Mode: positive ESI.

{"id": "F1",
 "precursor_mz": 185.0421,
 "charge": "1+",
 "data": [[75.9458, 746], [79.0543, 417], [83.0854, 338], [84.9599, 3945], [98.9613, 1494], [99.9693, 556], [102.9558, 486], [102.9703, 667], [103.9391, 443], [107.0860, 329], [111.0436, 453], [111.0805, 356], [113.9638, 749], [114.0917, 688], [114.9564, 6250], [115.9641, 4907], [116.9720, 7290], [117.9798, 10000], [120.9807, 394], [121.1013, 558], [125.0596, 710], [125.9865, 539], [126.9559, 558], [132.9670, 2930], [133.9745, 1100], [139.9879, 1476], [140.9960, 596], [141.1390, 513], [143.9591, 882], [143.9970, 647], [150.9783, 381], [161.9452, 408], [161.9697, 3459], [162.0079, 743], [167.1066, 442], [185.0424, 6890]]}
Reads as inorganic or metal-containing ion. (p = 0.80). Retention time: 31 s.

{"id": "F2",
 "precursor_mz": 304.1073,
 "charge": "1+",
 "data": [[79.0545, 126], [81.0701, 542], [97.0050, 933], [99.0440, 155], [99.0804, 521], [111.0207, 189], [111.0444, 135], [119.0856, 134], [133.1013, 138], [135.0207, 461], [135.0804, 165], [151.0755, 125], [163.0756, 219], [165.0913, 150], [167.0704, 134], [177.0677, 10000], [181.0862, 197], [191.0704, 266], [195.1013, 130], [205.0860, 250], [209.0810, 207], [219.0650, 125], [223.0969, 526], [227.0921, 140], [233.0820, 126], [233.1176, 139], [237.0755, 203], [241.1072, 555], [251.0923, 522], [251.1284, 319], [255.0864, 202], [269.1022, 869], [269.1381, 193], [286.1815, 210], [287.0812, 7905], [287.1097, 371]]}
Ion formula probably C9H24NO6P2+. Another ion of the same compound would help confirm this. (p = 0.85). Retention time: 222 s.
Annotated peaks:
  m/z 81.0701 C6H9+
  m/z 97.0050 CH6O3P+
  m/z 99.0804 C6H11O+
  m/z 135.0207 C4H8O3P+
  m/z 177.0677 C7H14O3P+
  m/z 287.0812 C9H21O6P2+

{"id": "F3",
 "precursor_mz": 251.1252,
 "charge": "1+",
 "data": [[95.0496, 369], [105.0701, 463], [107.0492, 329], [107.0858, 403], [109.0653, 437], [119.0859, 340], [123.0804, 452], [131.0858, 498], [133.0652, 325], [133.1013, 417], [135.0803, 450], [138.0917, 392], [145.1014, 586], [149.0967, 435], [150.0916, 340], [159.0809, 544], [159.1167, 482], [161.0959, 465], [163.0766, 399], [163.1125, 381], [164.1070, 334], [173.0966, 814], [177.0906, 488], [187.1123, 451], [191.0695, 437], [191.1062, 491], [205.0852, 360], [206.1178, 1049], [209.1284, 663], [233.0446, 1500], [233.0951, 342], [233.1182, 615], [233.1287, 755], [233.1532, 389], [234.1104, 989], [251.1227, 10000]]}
Fragments with one fitting formula: 123.0804 C8H11O+, 109.0653 C7H9O+, 107.0858 C8H11+, 95.0496 C6H7O+. No confident formula. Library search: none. Retention time: 223 s.

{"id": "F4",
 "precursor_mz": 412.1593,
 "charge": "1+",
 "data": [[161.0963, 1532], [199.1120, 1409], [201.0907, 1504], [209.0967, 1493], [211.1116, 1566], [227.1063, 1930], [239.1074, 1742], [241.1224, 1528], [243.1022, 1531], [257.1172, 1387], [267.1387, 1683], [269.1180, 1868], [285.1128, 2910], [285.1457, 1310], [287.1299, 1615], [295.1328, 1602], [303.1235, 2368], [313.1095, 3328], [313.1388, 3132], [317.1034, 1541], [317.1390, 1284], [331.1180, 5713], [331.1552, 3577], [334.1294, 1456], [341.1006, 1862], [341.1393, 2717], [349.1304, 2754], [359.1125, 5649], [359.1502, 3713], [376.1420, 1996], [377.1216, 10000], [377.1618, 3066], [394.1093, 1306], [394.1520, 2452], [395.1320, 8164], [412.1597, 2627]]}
Ion formula probably C19H26NO9+. Another ion of the same compound would help confirm this. Retention time: 234 s.

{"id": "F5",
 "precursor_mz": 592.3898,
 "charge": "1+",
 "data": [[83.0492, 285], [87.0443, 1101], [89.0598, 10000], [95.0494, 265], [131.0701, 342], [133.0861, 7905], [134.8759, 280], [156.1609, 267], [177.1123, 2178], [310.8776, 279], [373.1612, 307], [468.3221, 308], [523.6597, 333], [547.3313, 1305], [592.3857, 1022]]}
C26H58NO13+; most likely C26H54O13 as [M+NH4]+. No structure assigned. (p = 0.76). Retention time: 270 s.
Annotated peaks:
  m/z 87.0443 C4H7O2+
  m/z 89.0598 C4H9O2+
  m/z 133.0861 C6H13O3+
  m/z 177.1123 C8H17O4+
  m/z 547.3313 C24H51O13+
  m/z 592.3857 C26H58NO13+ precursor
Ranked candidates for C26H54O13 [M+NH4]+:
  CCOCCOCCOCCOCCOCCOCCOCCOCCOCCOCCOCCOCCO (43%)
  OCCOCCOCCOCCOCCOCCCCOCCOCCOCCOCCOCCOCCO (5%)
  not listed (52%)

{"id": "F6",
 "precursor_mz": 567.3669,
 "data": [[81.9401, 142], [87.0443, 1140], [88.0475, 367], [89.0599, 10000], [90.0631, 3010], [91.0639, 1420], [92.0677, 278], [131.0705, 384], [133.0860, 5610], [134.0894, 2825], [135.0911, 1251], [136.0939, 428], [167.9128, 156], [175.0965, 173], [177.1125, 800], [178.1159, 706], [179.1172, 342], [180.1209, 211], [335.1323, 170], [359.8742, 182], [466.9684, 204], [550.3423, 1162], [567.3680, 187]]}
Fragments with one fitting formula: 133.0860 C6H13O3+, 89.0599 C4H9O2+, 87.0443 C4H7O2+. No confident formula. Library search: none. Retention time: 271 s.

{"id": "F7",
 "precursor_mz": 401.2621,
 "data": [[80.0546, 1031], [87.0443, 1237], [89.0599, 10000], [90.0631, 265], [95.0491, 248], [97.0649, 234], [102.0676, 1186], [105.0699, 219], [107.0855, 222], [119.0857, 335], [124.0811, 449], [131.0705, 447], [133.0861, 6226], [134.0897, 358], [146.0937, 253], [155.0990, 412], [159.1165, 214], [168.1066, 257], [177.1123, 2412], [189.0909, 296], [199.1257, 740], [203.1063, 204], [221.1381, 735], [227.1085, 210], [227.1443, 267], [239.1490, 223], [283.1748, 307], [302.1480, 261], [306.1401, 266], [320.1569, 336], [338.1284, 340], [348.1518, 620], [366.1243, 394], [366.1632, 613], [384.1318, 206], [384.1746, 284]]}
Fragments with one fitting formula: 133.0861 C6H13O3+, 89.0599 C4H9O2+, 87.0443 C4H7O2+. No confident formula. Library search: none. Retention time: 316 s.

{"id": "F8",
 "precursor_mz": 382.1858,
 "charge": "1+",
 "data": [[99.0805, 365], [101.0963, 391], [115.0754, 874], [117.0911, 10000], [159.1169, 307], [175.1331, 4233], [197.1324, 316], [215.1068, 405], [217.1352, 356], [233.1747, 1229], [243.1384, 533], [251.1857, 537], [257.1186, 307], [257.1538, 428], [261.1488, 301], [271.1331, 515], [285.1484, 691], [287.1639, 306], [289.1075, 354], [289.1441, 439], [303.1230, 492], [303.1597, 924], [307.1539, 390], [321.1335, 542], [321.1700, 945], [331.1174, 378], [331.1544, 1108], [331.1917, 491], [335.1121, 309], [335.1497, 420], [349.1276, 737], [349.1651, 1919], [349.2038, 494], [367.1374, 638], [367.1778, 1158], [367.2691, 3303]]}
C19H28NO7+; most likely C19H24O7 as [M+NH4]+. No structure assigned. A better scan would help confirm this. (p = 0.89). Retention time: 377 s.
Annotated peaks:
  m/z 115.0754 C6H11O2+
  m/z 117.0911 C6H13O2+
  m/z 175.1331 C9H19O3+
  m/z 215.1068 C14H15O2+
  m/z 243.1384 C16H19O2+
  m/z 257.1538 C17H21O2+
  m/z 271.1331 C17H19O3+
  m/z 285.1484 C18H21O3+
  m/z 289.1441 C17H21O4+
  m/z 303.1230 C17H19O5+
  m/z 303.1597 C18H23O4+
  m/z 321.1335 C17H21O6+
  m/z 321.1700 C18H25O5+
  m/z 335.1497 C18H23O6+

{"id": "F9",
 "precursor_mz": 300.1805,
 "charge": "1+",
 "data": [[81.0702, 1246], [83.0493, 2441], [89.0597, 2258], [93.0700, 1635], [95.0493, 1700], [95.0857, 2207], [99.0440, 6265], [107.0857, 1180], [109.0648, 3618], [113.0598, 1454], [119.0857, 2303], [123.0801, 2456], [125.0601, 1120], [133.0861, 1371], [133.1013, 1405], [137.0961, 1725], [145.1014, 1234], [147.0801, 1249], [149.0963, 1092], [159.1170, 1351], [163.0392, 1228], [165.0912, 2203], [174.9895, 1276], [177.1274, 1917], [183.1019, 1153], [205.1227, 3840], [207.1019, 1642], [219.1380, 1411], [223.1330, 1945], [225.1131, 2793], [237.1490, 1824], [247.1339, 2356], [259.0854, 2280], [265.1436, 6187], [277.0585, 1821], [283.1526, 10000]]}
C15H26NO5+; most likely C15H22O5 as [M+NH4]+. No structure assigned. (p = 0.97). Retention time: 433 s.
Annotated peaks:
  m/z 81.0702 C6H9+
  m/z 83.0493 C5H7O+
  m/z 89.0597 C4H9O2+
  m/z 93.0700 C7H9+
  m/z 95.0493 C6H7O+
  m/z 95.0857 C7H11+
  m/z 99.0440 C5H7O2+
  m/z 107.0857 C8H11+
  m/z 109.0648 C7H9O+
  m/z 113.0598 C6H9O2+
  m/z 119.0857 C9H11+
  m/z 123.0801 C8H11O+
  m/z 125.0601 C7H9O2+
  m/z 133.0861 C6H13O3+
  m/z 133.1013 C10H13+
  m/z 137.0961 C9H13O+
  m/z 145.1014 C11H13+
  m/z 147.0801 C10H11O+
  m/z 149.0963 C10H13O+
  m/z 159.1170 C12H15+
  m/z 163.0392 C9H7O3+
  m/z 165.0912 C10H13O2+
  m/z 177.1274 C12H17O+
  m/z 183.1019 C10H15O3+
  m/z 205.1227 C13H17O2+
  m/z 207.1019 C12H15O3+
  m/z 219.1380 C14H19O2+
  m/z 223.1330 C13H19O3+
  m/z 225.1131 C12H17O4+
  m/z 237.1490 C14H21O3+
  m/z 247.1339 C15H19O3+
  m/z 265.1436 C15H21O4+

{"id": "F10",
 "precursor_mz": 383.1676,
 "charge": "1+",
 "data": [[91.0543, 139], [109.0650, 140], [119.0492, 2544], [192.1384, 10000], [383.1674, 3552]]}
Ion formula C17H28NaO8+; adduct and structure open. Another ion of the same compound would help confirm this. Much of the strong signal is not assigned to this ion. Retention time: 496 s.

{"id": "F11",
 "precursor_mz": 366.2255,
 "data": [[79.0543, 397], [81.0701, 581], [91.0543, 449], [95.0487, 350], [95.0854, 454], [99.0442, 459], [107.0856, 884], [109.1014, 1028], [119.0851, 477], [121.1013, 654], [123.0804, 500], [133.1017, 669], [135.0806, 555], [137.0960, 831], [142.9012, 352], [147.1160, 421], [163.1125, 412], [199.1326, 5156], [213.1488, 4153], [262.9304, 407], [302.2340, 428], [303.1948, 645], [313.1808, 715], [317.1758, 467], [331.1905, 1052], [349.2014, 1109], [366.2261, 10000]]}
Ion formula probably C18H33NNaO5+. Another ion of the same compound would help confirm this. (p = 0.75). Retention time: 565 s.
Annotated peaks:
  m/z 79.0543 C6H7+
  m/z 81.0701 C6H9+
  m/z 91.0543 C7H7+
  m/z 95.0487 C6H7O+
  m/z 95.0854 C7H11+
  m/z 99.0442 C5H7O2+
  m/z 107.0856 C8H11+
  m/z 109.1014 C8H13+
  m/z 119.0851 C9H11+
  m/z 121.1013 C9H13+
  m/z 123.0804 C8H11O+
  m/z 133.1017 C10H13+
  m/z 135.0806 C9H11O+
  m/z 137.0960 C9H13O+
  m/z 147.1160 C11H15+
  m/z 163.1125 C11H15O+
  m/z 199.1326 C11H19O3+
  m/z 213.1488 C12H21O3+
  m/z 366.2261 C18H33NNaO5+ precursor

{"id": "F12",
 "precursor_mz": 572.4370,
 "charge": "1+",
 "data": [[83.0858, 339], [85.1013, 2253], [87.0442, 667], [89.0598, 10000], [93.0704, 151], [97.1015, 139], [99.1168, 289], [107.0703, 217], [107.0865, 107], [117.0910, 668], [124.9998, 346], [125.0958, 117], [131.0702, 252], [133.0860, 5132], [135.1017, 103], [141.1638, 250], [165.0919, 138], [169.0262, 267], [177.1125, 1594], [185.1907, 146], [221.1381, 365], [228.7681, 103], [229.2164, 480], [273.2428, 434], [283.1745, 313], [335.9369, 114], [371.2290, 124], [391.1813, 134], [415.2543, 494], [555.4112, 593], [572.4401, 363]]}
[M+NH4]+ of C28H58O10; a weak lead is CCCCCCCCCCOCCOCCOCCOCCOCCOCCOCCOCCOCCO or something close to it. (p = 0.52). Retention time: 623 s.
Annotated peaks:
  m/z 85.1013 C6H13+
  m/z 87.0442 C4H7O2+
  m/z 89.0598 C4H9O2+
  m/z 117.0910 C6H13O2+
  m/z 133.0860 C6H13O3+
  m/z 177.1125 C8H17O4+
  m/z 229.2164 C14H29O2+
  m/z 273.2428 C16H33O3+
  m/z 415.2543 C18H39O10+
  m/z 555.4112 C28H59O10+
  m/z 572.4401 C28H62NO10+ precursor
Ranked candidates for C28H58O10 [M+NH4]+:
  CCCCCCCCCCOCCOCCOCCOCCOCCOCCOCCOCCOCCO (52%)
  CC(C)CCCCCCCOCCOCCOCCOCCOCCOCCOCCOCCOCCO (4%)
  not listed (44%)

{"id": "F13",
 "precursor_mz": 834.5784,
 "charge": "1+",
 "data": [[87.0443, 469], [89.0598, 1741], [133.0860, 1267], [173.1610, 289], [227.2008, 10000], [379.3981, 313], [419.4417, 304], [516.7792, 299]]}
C40H84NO16+; most likely C40H80O16 as [M+NH4]+. No structure assigned. Likely class: Fatty Acyls. (p = 0.87). Retention time: 636 s.
Annotated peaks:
  m/z 87.0443 C4H7O2+
  m/z 89.0598 C4H9O2+
  m/z 133.0860 C6H13O3+
  m/z 227.2008 C14H27O2+
Ranked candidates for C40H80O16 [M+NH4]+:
  CCCCCCCCCCCC(=O)OCCOCCOCCOCCOCCOCCOCCOCCOCCOCCOCCOCCOCCOCCO (48%)
  not listed (52%)

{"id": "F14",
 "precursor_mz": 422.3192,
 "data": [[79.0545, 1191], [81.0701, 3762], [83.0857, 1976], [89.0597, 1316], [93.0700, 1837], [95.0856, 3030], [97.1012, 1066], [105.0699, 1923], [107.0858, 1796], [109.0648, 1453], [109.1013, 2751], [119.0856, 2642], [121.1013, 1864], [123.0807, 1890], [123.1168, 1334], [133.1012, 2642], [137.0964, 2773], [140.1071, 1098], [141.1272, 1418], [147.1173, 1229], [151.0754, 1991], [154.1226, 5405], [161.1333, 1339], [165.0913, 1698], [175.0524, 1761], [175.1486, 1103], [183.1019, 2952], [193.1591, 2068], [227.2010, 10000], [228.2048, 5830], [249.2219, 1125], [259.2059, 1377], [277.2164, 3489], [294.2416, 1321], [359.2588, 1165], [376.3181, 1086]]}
Fragments with one fitting formula: 165.0913 C10H13O2+, 154.1226 C9H16NO+, 147.1173 C11H15+, 141.1272 C9H17O+, 140.1071 C8H14NO+, 137.0964 C9H13O+, 133.1012 C10H13+, 123.1168 C9H15+, 123.0807 C8H11O+, 121.1013 C9H13+, 119.0856 C9H11+, 109.1013 C8H13+, 109.0648 C7H9O+, 107.0858 C8H11+, 105.0699 C8H9+, 97.1012 C7H13+, 95.0856 C7H11+, 93.0700 C7H9+, 89.0597 C4H9O2+, 83.0857 C6H11+, 81.0701 C6H9+, 79.0545 C6H7+. No confident formula. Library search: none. Retention time: 644 s.

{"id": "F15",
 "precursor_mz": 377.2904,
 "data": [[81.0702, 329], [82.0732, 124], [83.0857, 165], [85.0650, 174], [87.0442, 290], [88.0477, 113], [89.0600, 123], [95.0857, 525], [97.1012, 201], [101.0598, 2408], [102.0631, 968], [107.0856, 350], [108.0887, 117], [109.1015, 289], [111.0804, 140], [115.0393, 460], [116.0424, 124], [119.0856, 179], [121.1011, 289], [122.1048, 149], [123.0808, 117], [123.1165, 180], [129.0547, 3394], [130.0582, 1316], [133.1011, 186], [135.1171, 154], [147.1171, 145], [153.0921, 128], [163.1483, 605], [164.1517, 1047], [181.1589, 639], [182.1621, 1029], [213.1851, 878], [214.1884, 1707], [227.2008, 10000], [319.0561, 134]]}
[M+H]+ of C20H40O6; a weak lead is 2-[2-[2-(2-hydroxyethoxy)ethoxy]ethoxy]ethyl dodecanoate, CCCCCCCCCCCC(=O)OCCOCCOCCOCCO or something close to it. (p = 0.69). Retention time: 645 s.
Annotated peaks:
  m/z 95.0857 C7H11+
  m/z 101.0598 C5H9O2+
  m/z 115.0393 C5H7O3+
  m/z 129.0547 C6H9O3+
  m/z 163.1483 C12H19+
  m/z 181.1589 C12H21O+
  m/z 213.1851 C13H25O2+
  m/z 227.2008 C14H27O2+
Ranked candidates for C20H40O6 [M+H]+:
  2-[2-[2-(2-hydroxyethoxy)ethoxy]ethoxy]ethyl dodecanoate, CCCCCCCCCCCC(=O)OCCOCCOCCOCCO (69%)
  not listed (31%)

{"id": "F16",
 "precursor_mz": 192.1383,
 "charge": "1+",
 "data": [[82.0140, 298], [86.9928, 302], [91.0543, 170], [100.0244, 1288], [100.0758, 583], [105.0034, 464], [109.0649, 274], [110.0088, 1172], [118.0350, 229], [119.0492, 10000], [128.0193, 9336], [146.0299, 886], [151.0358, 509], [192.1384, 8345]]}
Ion formula C12H18NO+; adduct and structure open. Retention time: 786 s.

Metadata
Source given for the study: environmental samples
MS platform: Q Exactive
Study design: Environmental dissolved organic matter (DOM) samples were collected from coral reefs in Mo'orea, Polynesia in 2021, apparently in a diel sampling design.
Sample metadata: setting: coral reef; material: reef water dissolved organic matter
Title: Moorea2021 Diel PearlJam Recharge
